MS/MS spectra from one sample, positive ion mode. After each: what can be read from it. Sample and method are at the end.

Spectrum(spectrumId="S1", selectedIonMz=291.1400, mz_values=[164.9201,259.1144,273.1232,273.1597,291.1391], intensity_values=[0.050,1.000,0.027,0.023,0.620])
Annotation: Neutral losses: CH4O to 259.1144. Tentative formulas, best first: C17H23O2S+, score 0.10. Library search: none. Retention time: 0.7 min.

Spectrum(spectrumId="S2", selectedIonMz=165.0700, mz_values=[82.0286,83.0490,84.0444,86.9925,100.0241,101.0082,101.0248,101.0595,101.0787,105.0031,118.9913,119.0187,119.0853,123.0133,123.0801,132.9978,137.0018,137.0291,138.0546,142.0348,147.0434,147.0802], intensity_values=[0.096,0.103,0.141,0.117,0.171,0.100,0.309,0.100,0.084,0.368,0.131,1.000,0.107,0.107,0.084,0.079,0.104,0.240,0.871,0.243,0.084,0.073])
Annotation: By mass alone: 101.0595 C5H9O2+. No confident formula. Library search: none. Retention time: 0.7 min.

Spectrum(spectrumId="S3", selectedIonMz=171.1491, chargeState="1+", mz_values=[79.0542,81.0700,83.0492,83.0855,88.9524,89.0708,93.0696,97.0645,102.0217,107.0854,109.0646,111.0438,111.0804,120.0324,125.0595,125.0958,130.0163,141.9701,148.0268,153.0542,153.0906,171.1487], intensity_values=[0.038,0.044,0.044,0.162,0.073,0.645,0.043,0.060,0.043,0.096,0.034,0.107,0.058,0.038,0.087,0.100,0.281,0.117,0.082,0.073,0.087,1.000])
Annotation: C9H19N2O+; most likely C9H18N2O as [M+H]+. No structure assigned. Retention time: 0.8 min.
Peak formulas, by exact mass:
- 79.0542 C6H7+
- 81.0700 C6H9+
- 83.0492 C5H7O+
- 83.0855 C6H11+
- 89.0708 C3H9N2O+
- 93.0696 C7H9+
- 97.0645 C6H9O+
- 107.0854 C8H11+
- 111.0804 C7H11O+
- 125.0958 C8H13O+
- 171.1487 C9H19N2O+ precursor
